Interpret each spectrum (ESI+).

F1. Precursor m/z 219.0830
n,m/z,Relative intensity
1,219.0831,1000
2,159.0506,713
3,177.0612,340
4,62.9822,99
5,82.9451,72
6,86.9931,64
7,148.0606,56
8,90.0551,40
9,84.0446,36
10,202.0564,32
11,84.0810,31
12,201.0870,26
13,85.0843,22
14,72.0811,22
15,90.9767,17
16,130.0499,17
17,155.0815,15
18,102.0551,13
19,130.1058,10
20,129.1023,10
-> No annotation. RT = 0.6 min

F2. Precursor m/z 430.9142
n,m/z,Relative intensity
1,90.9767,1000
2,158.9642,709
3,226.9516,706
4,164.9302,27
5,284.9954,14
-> Likely salt cluster ion: C6H6O12Na7+. RT = 0.6 min

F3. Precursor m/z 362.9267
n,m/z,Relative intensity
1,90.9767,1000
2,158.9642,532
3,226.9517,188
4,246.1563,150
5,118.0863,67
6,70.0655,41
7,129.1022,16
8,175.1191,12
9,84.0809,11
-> Reads as inorganic or metal-containing ion. RT = 0.6 min

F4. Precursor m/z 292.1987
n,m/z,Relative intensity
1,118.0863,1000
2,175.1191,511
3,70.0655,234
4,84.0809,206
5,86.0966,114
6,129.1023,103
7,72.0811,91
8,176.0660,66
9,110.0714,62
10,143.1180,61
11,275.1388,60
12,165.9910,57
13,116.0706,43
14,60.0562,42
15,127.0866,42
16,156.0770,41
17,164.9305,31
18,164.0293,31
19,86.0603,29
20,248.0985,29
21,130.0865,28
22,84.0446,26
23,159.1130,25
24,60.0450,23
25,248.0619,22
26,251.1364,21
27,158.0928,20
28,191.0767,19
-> Fragments with one fitting formula: 143.1180 C7H15N2O+, 129.1023 C6H13N2O+, 118.0863 C5H12NO2+, 110.0714 C5H8N3+, 86.0966 C5H12N+, 84.0809 C5H10N+, 72.0811 C4H10N+, 70.0655 C4H8N+. Possible markers: 84.0809 (lysine or pipecolate immonium), 70.0655 (proline immonium). Tentative formulas, best first: C11H26N5O4+ 0.10. RT = 0.6 min

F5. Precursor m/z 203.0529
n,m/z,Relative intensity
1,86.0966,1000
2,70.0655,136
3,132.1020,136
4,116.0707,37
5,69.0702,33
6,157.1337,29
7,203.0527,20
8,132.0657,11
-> Unknown. RT = 0.6 min

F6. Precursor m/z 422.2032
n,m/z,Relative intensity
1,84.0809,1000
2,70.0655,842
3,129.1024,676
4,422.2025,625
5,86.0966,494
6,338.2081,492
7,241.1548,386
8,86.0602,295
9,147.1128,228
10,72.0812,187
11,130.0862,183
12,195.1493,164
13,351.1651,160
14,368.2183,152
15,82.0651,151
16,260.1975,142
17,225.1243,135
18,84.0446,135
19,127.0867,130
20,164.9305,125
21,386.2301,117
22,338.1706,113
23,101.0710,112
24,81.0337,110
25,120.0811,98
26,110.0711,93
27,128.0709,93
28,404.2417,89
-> Fragments with one fitting formula: 147.1128 C6H15N2O2+, 130.0862 C6H12NO2+, 129.1024 C6H13N2O+, 128.0709 C6H10NO2+, 127.0867 C6H11N2O+, 120.0811 C8H10N+, 110.0711 C5H8N3+, 101.0710 C4H9N2O+, 86.0966 C5H12N+, 86.0602 C4H8NO+, 84.0809 C5H10N+, 84.0446 C4H6NO+, 82.0651 C5H8N+, 81.0337 C5H5O+, 72.0812 C4H10N+, 70.0655 C4H8N+. Possible markers: 86.0966 (leucine or isoleucine immonium), 84.0809 (lysine or pipecolate immonium), 70.0655 (proline immonium). RT = 0.6 min

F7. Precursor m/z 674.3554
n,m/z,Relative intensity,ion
1,244.1294,1000,C10H18N3O4+
2,70.0655,559,C4H8N+
3,147.0765,316,C5H11N2O3+
4,233.1287,167,C13H17N2O2+
5,84.0810,108,C5H10N+
6,227.1030,69,C10H15N2O4+
7,261.1237,67,C14H17N2O3+
8,130.0498,63,C5H8NO3+
9,143.1181,42,C7H15N2O+
10,129.1024,37,
11,72.0812,36,
12,504.2460,31,
13,115.0862,27,
14,268.1657,27,
15,110.0715,26,
16,136.0757,23,
17,171.1126,20,
18,86.0964,19,
19,203.1029,17,
20,116.0706,16,
21,226.1179,12,
22,169.0969,11,
23,258.1442,10,
-> Tentatively CC(N)C(=O)NC(C(=O)N1CCCC1C(=O)NC(Cc1ccc(O)cc1)C(=O)N1CCCC1C(=O)NC(CCC(N)=O)C(=O)O)C(C)C or a related isomer (C32H47N7O9, [M+H]+). Likely class: Carboxylic acids and derivatives. RT = 0.7 min.
Candidates for C32H47N7O9 [M+H]+, with the chance of each: CC(N)C(=O)NC(C(=O)N1CCCC1C(=O)NC(Cc1ccc(O)cc1)C(=O)N1CCCC1C(=O)NC(CCC(N)=O)C(=O)O)C(C)C, p=0.56; other, p=0.44

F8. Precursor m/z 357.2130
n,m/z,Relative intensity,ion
1,70.0655,1000,C4H8N+
2,244.1342,512,C15H18NO2+
3,129.1023,422,C6H13N2O+
4,86.0966,327,C5H12N+
5,187.1077,290,C8H15N2O3+
6,147.0764,282,C5H11N2O3+
7,84.0810,191,C5H10N+
8,183.1493,190,C10H19N2O+
9,155.0816,133,C7H11N2O2+
10,130.0500,102,C5H8NO3+
11,211.1479,101,
12,116.0707,90,C5H10NO2+
13,127.0866,85,C6H11N2O+
14,110.0714,81,C5H8N3+
15,84.0445,73,C4H6NO+
16,72.0811,71,C4H10N+
17,86.0602,71,C4H8NO+
18,130.0864,68,C6H12NO2+
19,147.1129,64,C6H15N2O2+
20,227.1030,51,C10H15N2O4+
21,143.0815,51,C6H11N2O2+
22,242.1505,47,C11H20N3O3+
23,226.1194,46,C10H16N3O3+
24,229.1589,43,
25,115.0866,40,
26,183.1135,39,
27,171.0766,39,
28,158.0922,34,
-> Tentatively Ile-Pro-Gln, CCC(C)C(N)C(=O)N1CCCC1C(=O)NC(CCC(N)=O)C(=O)O or a related isomer (C16H28N4O5, [M+H]+). RT = 0.7 min.
Candidates for C16H28N4O5 [M+H]+, with the chance of each: Leu-Pro-Gln, CC(C)CC(N)C(=O)N1CCCC1C(=O)NC(CCC(N)=O)C(=O)O, p=0.15; Ile-Pro-Gln, CCC(C)C(N)C(=O)N1CCCC1C(=O)NC(CCC(N)=O)C(=O)O, p=0.12; other, p=0.73

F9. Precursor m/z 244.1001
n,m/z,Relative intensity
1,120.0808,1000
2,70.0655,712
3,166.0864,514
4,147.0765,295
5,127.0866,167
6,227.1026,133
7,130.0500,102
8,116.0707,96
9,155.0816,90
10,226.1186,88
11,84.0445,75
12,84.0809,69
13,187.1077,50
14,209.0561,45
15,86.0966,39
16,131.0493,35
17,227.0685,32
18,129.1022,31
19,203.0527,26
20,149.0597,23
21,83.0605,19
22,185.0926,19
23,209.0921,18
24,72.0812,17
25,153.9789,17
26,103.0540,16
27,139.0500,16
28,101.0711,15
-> Fragments with one fitting formula: 147.0765 C5H11N2O3+, 130.0500 C5H8NO3+, 120.0808 C8H10N+, 116.0707 C5H10NO2+, 84.0809 C5H10N+, 84.0445 C4H6NO+, 70.0655 C4H8N+. Possible markers: 120.0808 (phenylalanine immonium), 70.0655 (proline immonium). Tentative formulas, best first: C11H18NO3S+ 0.23. RT = 0.7 min

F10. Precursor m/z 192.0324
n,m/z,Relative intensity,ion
1,146.0271,1000,C5H8NO2S+ loss of CH2O2
2,100.0216,253,C4H6NS+ loss of C2H4O4
3,88.0394,240,C3H6NO2+
4,105.0006,123,C3H5O2S+ loss of C3H5NO2
5,58.9955,83,C2H3S+
6,86.9900,81,C3H3OS+
7,192.0325,80,C6H10NO4S+ (precursor)
8,129.0006,36,
9,175.0060,34,
10,101.0056,16,
11,103.0212,12,
12,128.0165,11,
-> [M+H]+ of C6H9NO4S; best candidate, uncertain: 2-methyl-1,3-thiazolidine-2,4-dicarboxylic acid, CC1(C(=O)O)NC(C(=O)O)CS1. Likely class: Carboxylic acids and derivatives. RT = 0.8 min.
Candidates for C6H9NO4S [M+H]+, with the chance of each: 2-methyl-1,3-thiazolidine-2,4-dicarboxylic acid, CC1(C(=O)O)NC(C(=O)O)CS1, p=0.50; 2-(carboxymethyl)-1,3-thiazolidine-4-carboxylic acid, O=C(O)CC1NC(C(=O)O)CS1, p=0.08; 2-methyl-1,3-thiazolidine-2,5-dicarboxylic acid, CC1(C(=O)O)NCC(C(=O)O)S1, p=0.05; thiomorpholine-3,5-dicarboxylic acid, O=C(O)C1CSCC(C(=O)O)N1, p=0.04; other, p=0.33

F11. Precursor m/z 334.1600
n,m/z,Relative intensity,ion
1,159.1130,1000,C7H15N2O2+
2,72.0811,653,C4H10N+
3,70.0655,612,C4H8N+
4,86.0966,460,C5H12N+
5,187.1078,458,C8H15N2O3+
6,148.0605,327,C5H10NO4+
7,201.1234,318,C9H17N2O3+
8,173.1287,283,C8H17N2O2+
9,235.0926,129,C8H15N2O6+ loss of C5H9NO
10,187.1437,124,C9H19N2O2+
11,217.0822,121,C8H13N2O5+
12,229.1189,113,C10H17N2O4+
13,130.0499,113,C5H8NO3+
14,60.0449,112,C2H6NO+
15,74.0604,94,C3H8NO+
16,84.0446,92,C4H6NO+
17,102.0551,91,C4H8NO2+
18,114.0915,89,C6H12NO+
19,87.0554,82,C3H7N2O+
20,191.0846,81,
21,127.0867,81,C6H11N2O+
22,129.1023,70,C6H13N2O+
23,84.0810,62,C5H10N+
24,132.1018,53,C6H14NO2+
25,221.0764,52,C7H13N2O6+
26,101.0712,47,C4H9N2O+
27,171.0764,43,C7H11N2O3+
28,106.0497,43,C3H8NO3+
-> Tentatively Ser-Val-Glu, CC(C)C(NC(=O)C(N)CO)C(=O)NC(CCC(=O)O)C(=O)O or a related isomer (C13H23N3O7, [M+H]+). Likely class: Polypeptides. RT = 0.8 min.
Candidates for C13H23N3O7 [M+H]+, with the chance of each: Ser-Val-Glu, CC(C)C(NC(=O)C(N)CO)C(=O)NC(CCC(=O)O)C(=O)O, p=0.51; Val-Ser-Glu, CC(C)C(N)C(=O)NC(CO)C(=O)NC(CCC(=O)O)C(=O)O, p=0.03; other, p=0.46

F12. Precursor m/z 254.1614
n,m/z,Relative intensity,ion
1,254.1612,1000,C11H20N5O2+ (precursor)
2,195.1128,868,C10H15N2O2+ loss of CH5N3
3,194.1288,193,C10H16N3O+ loss of CH4N2O
4,167.1180,74,C9H15N2O+ loss of C2H5N3O
5,237.1347,63,C11H17N4O2+ loss of NH3
6,70.0654,46,C4H8N+
7,125.0709,29,
8,98.0600,20,
9,166.1339,18,
10,110.0713,17,
11,220.1080,15,
12,137.0793,15,
13,212.1393,13,
-> Tentatively Verpacamide A, NC(N)=NCCCC1NC(=O)C2CCCN2C1=O or a related isomer (C11H19N5O2, [M+H]+). Likely class: Carboxylic acids and derivatives. RT = 0.9 min.
Candidates for C11H19N5O2 [M+H]+, with the chance of each: Verpacamide A, NC(N)=NCCCC1NC(=O)C2CCCN2C1=O, p=0.60; other, p=0.40

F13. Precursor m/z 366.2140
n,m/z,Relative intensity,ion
1,251.1504,1000,C12H19N4O2+
2,110.0713,720,C5H8N3+
3,166.0614,593,C7H8N3O2+
4,234.1239,387,C12H16N3O2+
5,223.1556,291,C11H19N4O+
6,178.1339,148,C10H16N3+
7,86.0966,140,C5H12N+
8,235.1192,136,C11H15N4O2+
9,366.2145,79,C17H28N5O4+ (precursor)
10,120.0809,68,C8H10N+
11,156.0770,64,C6H10N3O2+
12,253.1297,59,C11H17N4O3+
13,70.0655,56,C4H8N+
14,166.0861,54,C9H12NO2+
15,116.0706,46,C5H10NO2+
16,138.0661,45,C6H8N3O+
17,207.1605,34,
18,269.1613,28,
19,190.1342,28,
20,229.1550,25,
21,129.1024,21,
22,206.1290,19,
23,95.0603,16,
24,84.0810,16,
25,83.0605,13,
26,282.1534,13,
27,136.0757,12,
28,203.1031,12,
-> Tentatively CC(C)CC(N)C(=O)NC(Cc1cnc[nH]1)C(=O)N1CCCC1C(=O)O or a related isomer (C17H27N5O4, [M+H]+). RT = 0.9 min.
Candidates for C17H27N5O4 [M+H]+, with the chance of each: CC(C)CC(N)C(=O)NC(Cc1cnc[nH]1)C(=O)N1CCCC1C(=O)O, p=0.39; CCC(C)C(N)C(=O)NC(Cc1cnc[nH]1)C(=O)N1CCCC1C(=O)O, p=0.17; other, p=0.44

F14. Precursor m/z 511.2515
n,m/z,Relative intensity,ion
1,127.0867,1000,C6H11N2O+
2,70.0655,712,C4H8N+
3,155.0816,382,C7H11N2O2+
4,187.1078,329,C8H15N2O3+
5,357.1768,110,C15H25N4O6+
6,86.0602,91,C4H8NO+
7,511.2509,78,C22H35N6O8+ (precursor)
8,325.1508,67,C14H21N4O5+
9,268.1296,61,C12H18N3O4+
10,171.0767,54,C7H11N2O3+
11,250.1186,46,C12H16N3O3+
12,244.1297,32,
13,143.0818,27,
14,228.0972,26,
15,139.0869,17,
16,454.2297,17,
17,120.0808,16,
18,297.1557,14,
19,211.1078,11,
20,493.2416,10,
21,129.1024,10,
-> Tentatively CC(NC(=O)C1CCCN1C(=O)CNC(=O)C1CC(O)CN1C(=O)C1CCCN1C(=O)CN)C(=O)O or a related isomer (C22H34N6O8, [M+H]+). Likely class: Polypeptides. RT = 0.9 min.
Candidates for C22H34N6O8 [M+H]+, with the chance of each: CC(NC(=O)C1CCCN1C(=O)CNC(=O)C1CC(O)CN1C(=O)C1CCCN1C(=O)CN)C(=O)O, p=0.65; other, p=0.35

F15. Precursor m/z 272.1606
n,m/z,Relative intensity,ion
1,127.0866,1000,C6H11N2O+
2,70.0655,743,C4H8N+
3,155.0816,488,C7H11N2O2+
4,215.1393,210,C10H19N2O3+ loss of C2H3NO
5,272.1606,105,C12H22N3O4+ (precursor)
6,72.0811,64,C4H10N+
7,255.1340,36,
8,128.0707,25,
9,173.0923,25,
10,116.0706,24,
11,86.0966,22,
12,254.1500,20,
13,118.0863,18,
14,226.1549,16,
15,169.1335,13,
16,129.1022,12,
17,159.0766,11,
-> Tentatively Gly-Pro-Val, CC(C)C(NC(=O)C1CCCN1C(=O)CN)C(=O)O or a related isomer (C12H21N3O4, [M+H]+). Likely class: Polypeptides. RT = 0.9 min.
Candidates for C12H21N3O4 [M+H]+, with the chance of each: Gly-Pro-Val, CC(C)C(NC(=O)C1CCCN1C(=O)CN)C(=O)O, p=0.68; other, p=0.32

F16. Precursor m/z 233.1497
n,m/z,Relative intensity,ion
1,74.0603,1000,C3H8NO+
2,86.0966,306,C5H12N+
3,132.1020,304,C6H14NO2+
4,187.1442,208,C9H19N2O2+ loss of CH2O2
5,233.1498,160,C10H21N2O4+ (precursor)
6,155.0816,125,C7H11N2O2+ loss of C3H10O2
7,79.0215,109,
8,56.0500,89,C3H6N+
9,215.1392,64,C10H19N2O3+ loss of H2O
10,72.0811,48,C4H10N+
11,101.0711,42,C4H9N2O+
12,58.0656,30,
13,187.1085,30,
14,84.0445,30,
15,169.1336,27,
16,142.1226,16,
17,143.1180,16,
18,118.0864,13,
19,87.0999,11,
-> Ion C10H21N2O4+, likely [M+H]+ of C10H20N2O4; structure open. Likely class: Carboxylic acids and derivatives. RT = 0.9 min.
Candidates for C10H20N2O4 [M+H]+, with the chance of each: Threonylleucine, CC(C)CC(NC(=O)C(N)C(C)O)C(=O)O, p=0.30; Thr-Ile, CCC(C)C(NC(=O)C(N)C(C)O)C(=O)O, p=0.10; other, p=0.60

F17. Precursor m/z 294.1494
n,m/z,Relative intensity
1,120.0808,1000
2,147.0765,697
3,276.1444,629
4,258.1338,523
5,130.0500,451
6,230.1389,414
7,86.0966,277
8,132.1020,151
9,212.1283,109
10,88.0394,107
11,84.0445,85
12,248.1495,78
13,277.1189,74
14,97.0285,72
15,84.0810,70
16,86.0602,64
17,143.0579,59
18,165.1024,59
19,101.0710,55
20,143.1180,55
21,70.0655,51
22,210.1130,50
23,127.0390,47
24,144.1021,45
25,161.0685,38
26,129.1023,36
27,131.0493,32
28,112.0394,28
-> Fragments with one fitting formula: 147.0765 C5H11N2O3+, 143.1180 C7H15N2O+, 132.1020 C6H14NO2+, 130.0500 C5H8NO3+, 120.0808 C8H10N+, 101.0710 C4H9N2O+, 97.0285 C5H5O2+, 88.0394 C3H6NO2+, 86.0966 C5H12N+, 86.0602 C4H8NO+, 84.0810 C5H10N+, 84.0445 C4H6NO+, 70.0655 C4H8N+. Possible markers: 120.0808 (phenylalanine immonium), 86.0966 (leucine or isoleucine immonium). RT = 0.9 min

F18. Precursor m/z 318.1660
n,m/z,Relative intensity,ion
1,173.1286,1000,C8H17N2O2+
2,86.0965,461,C5H12N+
3,201.1234,193,C9H17N2O3+
4,120.0656,100,C4H10NO3+
5,87.0554,94,C3H7N2O+
6,70.0655,87,C4H8N+
7,60.0449,71,C2H6NO+
8,146.0272,67,
9,302.1711,60,
10,128.1070,53,C7H14NO+
11,189.0872,43,C7H13N2O4+
12,171.0764,41,C7H11N2O3+
13,199.0536,37,
14,215.1392,36,
15,130.0500,34,
16,261.1235,31,
17,72.0811,31,
18,74.0604,30,
19,120.0801,26,
20,84.0809,25,
21,207.0979,25,
22,116.0706,23,
23,102.0549,21,
24,284.1607,21,
25,217.0828,18,
26,129.1022,18,
27,159.0916,16,
28,143.1179,16,
-> Ion C13H24N3O6+, likely [M+H]+ of C13H23N3O6; structure open. RT = 0.9 min

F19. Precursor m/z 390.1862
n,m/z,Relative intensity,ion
1,86.0966,1000,C5H12N+
2,215.1393,578,C10H19N2O3+
3,243.1340,340,C11H19N2O4+
4,148.0605,328,C5H10NO4+
5,84.0445,212,C4H6NO+
6,102.0550,207,C4H8NO2+
7,197.1285,191,C10H17N2O2+
8,259.0926,172,C10H15N2O6+
9,130.0499,149,C5H8NO3+
10,241.0820,96,C10H13N2O5+
11,132.1019,41,C6H14NO2+
12,129.0659,40,
13,277.1023,36,
14,70.0655,34,
15,225.1234,30,
16,129.1025,30,
17,170.1177,29,
18,84.0809,28,
19,87.0998,24,
20,141.0662,18,
21,152.1073,18,
22,390.1862,18,C16H28N3O8+ (precursor)
23,195.0768,15,
24,213.0875,13,
25,110.0712,11,
26,143.1181,10,
27,72.0810,10,
28,372.1812,10,
-> Tentatively Leu-Glu-Glu, CC(C)CC(N)C(=O)NC(CCC(=O)O)C(=O)NC(CCC(=O)O)C(=O)O or a related isomer (C16H27N3O8, [M+H]+). Likely class: Polypeptides. RT = 1.0 min.
Candidates for C16H27N3O8 [M+H]+, with the chance of each: Leu-Glu-Glu, CC(C)CC(N)C(=O)NC(CCC(=O)O)C(=O)NC(CCC(=O)O)C(=O)O, p=0.40; Ile-Glu-Glu, CCC(C)C(N)C(=O)NC(CCC(=O)O)C(=O)NC(CCC(=O)O)C(=O)O, p=0.06; other, p=0.54

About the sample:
Organism or sample type: Bacteroides thetaiotaomicron
Acquired on: Q Exactive
Study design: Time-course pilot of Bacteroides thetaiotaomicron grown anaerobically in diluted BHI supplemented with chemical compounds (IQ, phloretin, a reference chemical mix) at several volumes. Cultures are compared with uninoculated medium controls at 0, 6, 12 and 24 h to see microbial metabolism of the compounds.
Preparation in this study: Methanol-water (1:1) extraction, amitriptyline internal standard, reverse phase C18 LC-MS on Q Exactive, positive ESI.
Setting: anaerobic
Material: culture supernatant
Treatment: IQ
Strain: VPI-5482
Method: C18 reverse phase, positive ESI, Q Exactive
Time: 0 h
Medium: diluted BHI
Dose: 50 uL
Extract: methanol-water (1:1)
Dataset: Bacteroides thetaiotaomicron
Keywords: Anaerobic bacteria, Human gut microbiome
